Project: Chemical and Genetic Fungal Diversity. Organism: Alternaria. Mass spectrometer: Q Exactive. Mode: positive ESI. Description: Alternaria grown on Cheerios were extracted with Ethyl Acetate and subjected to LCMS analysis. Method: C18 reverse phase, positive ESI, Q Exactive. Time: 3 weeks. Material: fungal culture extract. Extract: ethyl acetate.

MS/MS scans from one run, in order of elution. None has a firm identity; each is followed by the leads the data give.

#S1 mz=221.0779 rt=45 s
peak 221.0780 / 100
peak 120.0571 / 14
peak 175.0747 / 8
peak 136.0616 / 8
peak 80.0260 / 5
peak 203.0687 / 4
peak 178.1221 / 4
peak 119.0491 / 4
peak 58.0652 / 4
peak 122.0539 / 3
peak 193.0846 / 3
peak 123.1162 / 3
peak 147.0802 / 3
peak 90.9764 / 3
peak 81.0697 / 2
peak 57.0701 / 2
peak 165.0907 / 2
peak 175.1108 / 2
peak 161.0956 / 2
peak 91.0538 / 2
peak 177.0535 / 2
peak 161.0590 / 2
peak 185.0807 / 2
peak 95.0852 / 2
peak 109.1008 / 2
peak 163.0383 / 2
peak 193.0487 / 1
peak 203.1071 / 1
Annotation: Ion formula probably C10H14NaO4+.

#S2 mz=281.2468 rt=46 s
peak 136.0617 / 100
peak 97.1010 / 87 (C7H13+)
peak 69.0698 / 86 (C5H9+)
peak 83.0853 / 79 (C6H11+)
peak 95.0853 / 69 (C7H11+)
peak 81.0697 / 67 (C6H9+)
peak 158.9848 / 58
peak 245.2257 / 55 (C18H29+ loss of 2 H2O)
peak 162.0405 / 54
peak 263.2362 / 47 (C18H31O+ loss of H2O)
peak 109.1010 / 42 (C8H13+)
peak 111.1166 / 36 (C8H15+)
peak 147.1164 / 36 (C11H15+)
peak 57.0701 / 29 (C4H9+)
peak 121.1011 / 27 (C9H13+)
peak 161.1322 / 27
peak 133.1008 / 27 (C10H13+)
peak 123.1163 / 26 (C9H15+)
peak 67.0542 / 26 (C5H7+)
peak 175.1476 / 26
peak 135.1164 / 25 (C10H15+)
peak 107.0853 / 23 (C8H11+)
peak 55.0544 / 23 (C4H7+)
peak 149.1323 / 22 (C11H17+)
peak 71.0854 / 21 (C5H11+)
peak 119.0854 / 21 (C9H11+)
peak 93.0698 / 20 (C7H9+)
peak 136.0754 / 17
Annotation: Composition C18H33O2+; not identified further. Likely class: Fatty Acyls.

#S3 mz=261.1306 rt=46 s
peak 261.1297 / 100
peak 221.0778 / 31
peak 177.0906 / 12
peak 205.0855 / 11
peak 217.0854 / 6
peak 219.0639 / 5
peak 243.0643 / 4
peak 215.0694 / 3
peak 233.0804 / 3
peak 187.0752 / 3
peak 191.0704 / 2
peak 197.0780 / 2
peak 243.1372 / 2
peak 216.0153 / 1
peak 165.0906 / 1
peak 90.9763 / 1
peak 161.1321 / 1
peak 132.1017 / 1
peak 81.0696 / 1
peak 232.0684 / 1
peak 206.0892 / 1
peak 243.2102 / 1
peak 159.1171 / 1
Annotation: Composition C10H22NaO6+; not identified further. This ion alone may not settle the call.

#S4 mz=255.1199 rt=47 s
peak 255.1192 / 100 (precursor)
peak 174.0216 / 27
peak 237.9649 / 11
peak 57.0700 / 11 (C4H9+)
peak 105.9777 / 11
peak 69.0697 / 11 (C5H9+)
peak 97.0647 / 10 (C6H9O+)
peak 239.1484 / 9
peak 219.2102 / 9
peak 81.0696 / 9 (C6H9+)
peak 97.1010 / 9 (C7H13+)
peak 89.0594 / 8 (C4H9O2+)
peak 95.0856 / 8 (C7H11+)
peak 71.0855 / 8 (C5H11+)
peak 83.0854 / 8 (C6H11+)
peak 149.1317 / 7
peak 135.1162 / 7 (C10H15+)
peak 133.0853 / 7 (C6H13O3+)
peak 121.1004 / 6 (C9H13+)
peak 93.0694 / 6 (C7H9+)
peak 194.0803 / 6
peak 67.0541 / 6 (C5H7+)
peak 109.1006 / 6 (C8H13+)
peak 107.0849 / 6 (C8H11+)
peak 237.2203 / 5
peak 183.1004 / 5 (C10H15O3+ loss of CH5NaO2)
peak 163.1476 / 4
peak 101.0591 / 4 (C5H9O2+)
Annotation: Ion C11H20NaO5+, likely [M+Na]+ of C11H20O5; structure open. This ion alone may not settle the call.

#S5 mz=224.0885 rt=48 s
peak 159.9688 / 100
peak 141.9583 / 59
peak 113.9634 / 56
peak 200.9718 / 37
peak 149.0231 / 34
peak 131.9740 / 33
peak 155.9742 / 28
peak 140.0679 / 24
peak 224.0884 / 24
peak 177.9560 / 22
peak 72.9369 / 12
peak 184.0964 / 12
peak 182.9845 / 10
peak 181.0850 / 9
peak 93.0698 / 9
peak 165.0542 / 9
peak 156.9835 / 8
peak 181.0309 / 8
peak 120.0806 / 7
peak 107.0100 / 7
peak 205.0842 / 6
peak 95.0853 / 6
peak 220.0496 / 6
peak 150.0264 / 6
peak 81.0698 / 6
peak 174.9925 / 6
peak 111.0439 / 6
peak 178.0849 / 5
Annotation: Fragments with one fitting formula: 111.0439 C6H7O2+, 95.0853 C7H11+, 93.0698 C7H9+, 81.0698 C6H9+.

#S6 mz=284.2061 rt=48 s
peak 239.1483 / 100 (C10H23O6+ loss of C2H7N)
peak 89.0595 / 62 (C4H9O2+)
peak 133.0855 / 52 (C6H13O3+)
peak 57.0700 / 28 (C4H9+)
peak 83.0854 / 25 (C6H11+)
peak 71.0854 / 21 (C5H11+)
peak 95.0854 / 20 (C7H11+)
peak 81.0697 / 19 (C6H9+)
peak 69.0697 / 19 (C5H9+)
peak 97.1012 / 19 (C7H13+)
peak 135.1167 / 14 (C10H15+)
peak 85.1010 / 14 (C6H13+)
peak 107.0853 / 14 (C8H11+)
peak 202.0377 / 13
peak 247.2415 / 11
peak 121.1008 / 11 (C9H13+)
peak 97.0645 / 10 (C6H9O+)
peak 109.1009 / 10 (C8H13+)
peak 220.0489 / 10
peak 67.0542 / 10 (C5H7+)
peak 93.0696 / 9 (C7H9+)
peak 149.1318 / 8 (C11H17+)
peak 177.1117 / 8
peak 55.0545 / 8 (C4H7+)
peak 111.1166 / 8 (C8H15+)
peak 111.0802 / 8 (C7H11O+)
peak 240.1512 / 8
peak 163.1478 / 8
Annotation: Ion C12H30NO6+, likely [M+NH4]+ of C12H26O6; structure open.
Candidates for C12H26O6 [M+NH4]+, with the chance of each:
11% 3,6,9,12,15-Pentaoxaheptadecan-1-ol, CCOCCOCCOCCOCCOCCO
89% none of these

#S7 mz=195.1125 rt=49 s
peak 195.1126 / 100 (precursor)
peak 178.0857 / 69 (C10H12NO2+ loss of NH3)
peak 165.0878 / 65
peak 81.0333 / 39 (C5H5O+)
peak 113.9634 / 38
peak 109.0281 / 31 (C6H5O2+ loss of C4H10N2)
peak 131.9739 / 31
peak 70.0650 / 26 (C4H8N+)
peak 163.0722 / 22
peak 177.0540 / 21
peak 150.0908 / 19 (C9H12NO+ loss of CH3NO)
peak 155.0334 / 19
peak 89.0595 / 12
peak 136.0389 / 12 (C7H6NO2+ loss of C3H9N)
peak 112.0754 / 11 (C6H10NO+ loss of C4H5NO)
peak 167.0335 / 10
peak 153.0905 / 10 (C9H13O2+ loss of CH2N2)
peak 127.0386 / 9
peak 135.0438 / 9 (C8H7O2+ loss of C2H8N2)
peak 140.0339 / 9
peak 69.0698 / 9 (C5H9+)
peak 153.0544 / 9
peak 154.0856 / 9 (C8H12NO2+ loss of C2H3N)
peak 122.0961 / 8 (C8H12N+ loss of C2H3NO2)
peak 154.0492 / 8
peak 93.0697 / 8 (C7H9+)
peak 98.0598 / 8 (C5H8NO+ loss of C5H7NO)
peak 81.0697 / 8 (C6H9+)
Annotation: Ion formula probably C10H15N2O2+.
Candidates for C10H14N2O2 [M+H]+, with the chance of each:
22% O=C1C2CCCN2C(=O)C2CCCN12
5% C=CCC1NC(=O)C2CCCN2C1=O
73% none of these

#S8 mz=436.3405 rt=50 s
peak 149.0229 / 100 (C8H5O3+)
peak 71.0855 / 14 (C5H11+)
peak 57.0701 / 8 (C4H9+)
peak 167.0327 / 7 (C8H7O4+)
peak 82.9976 / 4
Annotation: Likely Diisononyl phthalate, CC(C)CCCCCCOC(=O)c1ccccc1C(=O)OCCCCCCC(C)C or a close isomer (C26H42O4, [M+NH4]+). Likely class: Benzene and substituted derivatives.
Candidates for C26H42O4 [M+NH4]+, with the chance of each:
80% Diisononyl phthalate, CC(C)CCCCCCOC(=O)c1ccccc1C(=O)OCCCCCCC(C)C
6% Bis(3,5,5-trimethylhexyl) phthalate, CC(CCOC(=O)c1ccccc1C(=O)OCCC(C)CC(C)(C)C)CC(C)(C)C
4% Dinonyl phthalate, CCCCCCCCCOC(=O)c1ccccc1C(=O)OCCCCCCCCC
10% none of these

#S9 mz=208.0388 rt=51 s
peak 84.9595 / 100
peak 143.9964 / 55
peak 124.0730 / 27
peak 102.9700 / 25
peak 162.0544 / 23
peak 125.9859 / 17
peak 107.0101 / 16 (C4H4NaO2+)
peak 120.0805 / 15 (C8H10N+ loss of HNaO2S)
peak 120.9804 / 12
peak 162.0069 / 8
peak 149.0228 / 8
peak 184.9689 / 7
peak 108.0441 / 6 (C6H6NO+ loss of C2H5NaOS)
peak 191.0692 / 6
peak 93.0696 / 5 (C7H9+)
peak 162.0904 / 5
peak 151.0385 / 5
peak 166.0854 / 5
peak 180.1006 / 5
peak 147.1163 / 4
peak 101.0596 / 4
peak 167.0695 / 4
peak 185.9871 / 4
peak 190.0491 / 4
peak 146.0597 / 3
peak 135.0437 / 3
peak 180.0646 / 3
peak 149.0594 / 3
Annotation: Ion formula probably C8H11NNaO2S+. This ion alone may not settle the call.

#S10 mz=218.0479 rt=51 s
peak 176.9714 / 100
peak 132.0475 / 96 (C5H10NOS+ loss of C3H2O3)
peak 194.9820 / 53
peak 104.0526 / 49 (C4H10NS+)
peak 156.0651 / 45 (C7H10NO3+ loss of CH2OS)
peak 190.0527 / 42 (C7H12NO3S+ loss of CO)
peak 137.0593 / 39 (C8H9O2+ loss of H3NO2S)
peak 200.0370 / 37 (C8H10NO3S+ loss of H2O)
peak 87.0261 / 37 (C4H7S+)
peak 218.0472 / 28 (precursor)
peak 104.0339 / 22 (C3H6NO3+)
peak 70.0650 / 22 (C4H8N+)
peak 128.9504 / 21
peak 146.9608 / 18 (C3HNO4S+•)
peak 183.0645 / 12
peak 172.0420 / 10 (C7H10NO2S+ loss of CH2O2)
peak 200.0733 / 9
peak 191.0700 / 8
peak 87.0075 / 7 (C3H3O3+)
peak 158.0596 / 7
peak 113.0593 / 7 (C6H9O2+)
peak 194.9438 / 7
peak 189.0904 / 6
peak 81.0698 / 5 (C6H9+)
peak 177.0535 / 5
peak 201.0540 / 5
peak 139.0730 / 5
peak 144.0652 / 4 (C6H10NO3+ loss of C2H2OS)
Annotation: Ion formula probably C8H12NO4S+.

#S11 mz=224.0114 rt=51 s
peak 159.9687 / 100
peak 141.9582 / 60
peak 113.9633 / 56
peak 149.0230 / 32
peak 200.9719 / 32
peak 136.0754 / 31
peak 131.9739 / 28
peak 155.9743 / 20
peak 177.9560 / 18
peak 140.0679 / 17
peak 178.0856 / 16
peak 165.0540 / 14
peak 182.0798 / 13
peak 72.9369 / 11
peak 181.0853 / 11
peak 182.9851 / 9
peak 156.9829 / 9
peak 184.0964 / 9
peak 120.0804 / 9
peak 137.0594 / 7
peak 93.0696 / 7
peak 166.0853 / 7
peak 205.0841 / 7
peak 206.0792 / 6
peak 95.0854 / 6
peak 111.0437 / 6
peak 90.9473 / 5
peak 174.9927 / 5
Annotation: Reads as iron adduct ion (FeC7H10N3O2+).

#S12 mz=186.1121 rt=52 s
peak 57.0700 / 100 (C4H9+)
peak 102.0911 / 92 (C5H12NO+ loss of C4H4O2)
peak 102.0547 / 85 (C4H8NO2+ loss of C5H8O)
peak 85.0282 / 48 (C4H5O2+)
peak 70.0650 / 38 (C4H8N+)
peak 140.0701 / 26 (C7H10NO2+ loss of C2H6O)
peak 81.0697 / 18 (C6H9+)
peak 121.1009 / 15
peak 116.0703 / 14 (C5H10NO2+ loss of C4H6O)
peak 85.0646 / 12 (C5H9O+)
peak 167.9974 / 10
peak 167.1061 / 8
peak 169.0969 / 8
peak 123.1165 / 6
peak 67.0542 / 6 (C5H7+)
peak 93.0696 / 5 (C7H9+ loss of C2H7NO3)
peak 123.0800 / 5 (C8H11O+ loss of CH5NO2)
peak 58.0652 / 4 (C3H8N+)
peak 79.0541 / 4
peak 84.9595 / 3
peak 103.0942 / 3
peak 95.0853 / 3
peak 122.1041 / 3
peak 126.0911 / 3
peak 149.0957 / 3
peak 125.0593 / 3
peak 58.0734 / 3
peak 88.0213 / 3
Annotation: Ion C9H16NO3+, likely [M+H]+ of C9H15NO3; structure open.
Candidates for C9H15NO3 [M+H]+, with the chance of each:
7% CC(=O)CC(=O)NC(=O)CC(C)C (in silico)
6% 2-methyl-N-(3-oxobutanoyl)butanamide, CCC(C)C(=O)NC(=O)CC(C)=O
4% N-(3-oxobutanoyl)pentanamide, CCCCC(=O)NC(=O)CC(C)=O
83% none of these

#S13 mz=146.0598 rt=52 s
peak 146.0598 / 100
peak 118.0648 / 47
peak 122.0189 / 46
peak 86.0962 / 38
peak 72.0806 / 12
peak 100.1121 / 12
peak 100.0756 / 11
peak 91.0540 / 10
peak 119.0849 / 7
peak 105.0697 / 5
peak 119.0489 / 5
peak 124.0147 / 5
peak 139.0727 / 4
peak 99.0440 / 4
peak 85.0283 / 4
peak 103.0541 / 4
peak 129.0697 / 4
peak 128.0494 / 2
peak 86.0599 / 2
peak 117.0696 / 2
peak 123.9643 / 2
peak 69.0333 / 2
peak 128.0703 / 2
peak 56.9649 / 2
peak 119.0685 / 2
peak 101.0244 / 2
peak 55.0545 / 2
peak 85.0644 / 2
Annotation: Ion formula probably C9H8NO+.

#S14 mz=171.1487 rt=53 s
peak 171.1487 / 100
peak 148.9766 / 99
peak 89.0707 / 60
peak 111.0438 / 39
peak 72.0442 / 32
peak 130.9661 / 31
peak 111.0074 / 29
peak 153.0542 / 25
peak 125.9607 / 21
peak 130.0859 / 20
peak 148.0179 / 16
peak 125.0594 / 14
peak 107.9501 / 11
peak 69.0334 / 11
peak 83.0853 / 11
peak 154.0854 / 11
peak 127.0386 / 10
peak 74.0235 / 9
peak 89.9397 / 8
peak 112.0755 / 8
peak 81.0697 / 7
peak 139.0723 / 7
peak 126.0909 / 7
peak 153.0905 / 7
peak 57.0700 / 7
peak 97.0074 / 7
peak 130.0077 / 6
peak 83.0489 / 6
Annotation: Ion formula probably C9H19N2O+. A better scan would help confirm this. Some main peaks are unassigned, so the spectrum may be mixed.

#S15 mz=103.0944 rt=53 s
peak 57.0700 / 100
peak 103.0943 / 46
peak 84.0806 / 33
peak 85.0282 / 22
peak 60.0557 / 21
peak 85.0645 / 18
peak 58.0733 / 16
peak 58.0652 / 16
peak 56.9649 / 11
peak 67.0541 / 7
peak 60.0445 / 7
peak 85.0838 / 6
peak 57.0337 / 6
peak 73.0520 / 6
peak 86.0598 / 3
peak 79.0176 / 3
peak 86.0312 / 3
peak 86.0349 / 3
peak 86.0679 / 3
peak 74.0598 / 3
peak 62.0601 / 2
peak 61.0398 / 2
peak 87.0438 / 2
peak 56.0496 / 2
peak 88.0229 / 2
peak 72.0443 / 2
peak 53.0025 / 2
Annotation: Composition C5H12NO+; not identified further. The selected precursor is its M+1 isotope peak.

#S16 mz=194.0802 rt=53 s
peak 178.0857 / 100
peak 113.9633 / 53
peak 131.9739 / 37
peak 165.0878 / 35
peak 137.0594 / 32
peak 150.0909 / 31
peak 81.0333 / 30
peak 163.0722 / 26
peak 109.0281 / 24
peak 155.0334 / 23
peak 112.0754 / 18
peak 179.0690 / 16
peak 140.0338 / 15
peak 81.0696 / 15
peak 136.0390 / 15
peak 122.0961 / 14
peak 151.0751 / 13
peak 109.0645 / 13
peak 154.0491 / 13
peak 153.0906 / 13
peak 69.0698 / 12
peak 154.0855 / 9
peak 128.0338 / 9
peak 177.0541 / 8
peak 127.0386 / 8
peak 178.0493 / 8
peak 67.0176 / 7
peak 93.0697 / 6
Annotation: Composition C10H12NO3+; not identified further. A better scan would help confirm this.

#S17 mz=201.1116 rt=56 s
peak 165.0906 / 100 (C10H13O2+ loss of 2 H2O)
peak 201.1111 / 69 (precursor)
peak 183.1016 / 64 (C10H15O3+ loss of H2O)
peak 131.9739 / 42
peak 137.0958 / 35 (C9H13O+ loss of CH2O2 + H2O)
peak 147.0800 / 30 (C10H11O+ loss of 3 H2O)
peak 119.0852 / 30 (C9H11+ loss of CH6O4)
peak 79.0550 / 29 (C6H7+)
peak 93.0697 / 29 (C7H9+)
peak 177.9794 / 26
peak 149.9844 / 23
peak 121.1009 / 22 (C9H13+ loss of CH4O4)
peak 159.9690 / 22
peak 109.1009 / 20 (C8H13+ loss of C2H4O4)
peak 120.0572 / 16 (C8H8O+•)
peak 115.9791 / 15
peak 95.0853 / 13 (C7H11+)
peak 123.0437 / 13 (C7H7O2+ loss of C3H10O2)
peak 81.0706 / 12 (C6H9+)
peak 157.0575 / 12
peak 123.0801 / 12 (C8H11O+ loss of C2H6O3)
peak 155.1067 / 11 (C9H15O2+ loss of CH2O2)
peak 102.0548 / 11
peak 154.0844 / 11
peak 141.0548 / 10 (C7H9O3+ loss of C3H8O)
peak 97.0645 / 8 (C6H9O+)
peak 57.0709 / 8
peak 139.0736 / 8
Annotation: Ion C10H17O4+, likely [M+H]+ of C10H16O4; structure open.

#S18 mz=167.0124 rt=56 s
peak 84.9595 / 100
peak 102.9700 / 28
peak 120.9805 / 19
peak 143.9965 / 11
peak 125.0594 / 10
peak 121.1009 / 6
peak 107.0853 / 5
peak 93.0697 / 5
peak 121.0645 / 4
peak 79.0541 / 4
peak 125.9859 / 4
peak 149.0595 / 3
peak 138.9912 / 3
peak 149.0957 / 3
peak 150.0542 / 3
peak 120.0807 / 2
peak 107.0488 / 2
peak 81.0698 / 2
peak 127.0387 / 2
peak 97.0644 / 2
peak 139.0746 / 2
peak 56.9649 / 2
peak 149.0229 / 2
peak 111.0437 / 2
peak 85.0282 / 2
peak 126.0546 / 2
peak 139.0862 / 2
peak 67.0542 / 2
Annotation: Likely inorganic or metal-containing ion.

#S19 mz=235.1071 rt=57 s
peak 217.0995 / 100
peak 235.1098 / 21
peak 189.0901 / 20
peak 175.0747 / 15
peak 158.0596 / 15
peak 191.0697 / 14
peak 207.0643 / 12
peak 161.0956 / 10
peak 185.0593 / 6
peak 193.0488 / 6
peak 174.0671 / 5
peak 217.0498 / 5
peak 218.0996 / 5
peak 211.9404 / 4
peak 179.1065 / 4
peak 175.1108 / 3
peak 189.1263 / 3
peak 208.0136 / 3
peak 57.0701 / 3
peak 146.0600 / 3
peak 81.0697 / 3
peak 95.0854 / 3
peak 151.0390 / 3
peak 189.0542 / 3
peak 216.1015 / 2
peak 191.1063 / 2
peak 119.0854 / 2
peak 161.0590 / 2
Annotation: Ion formula probably C12H15N2O3+. A better scan would help confirm this.
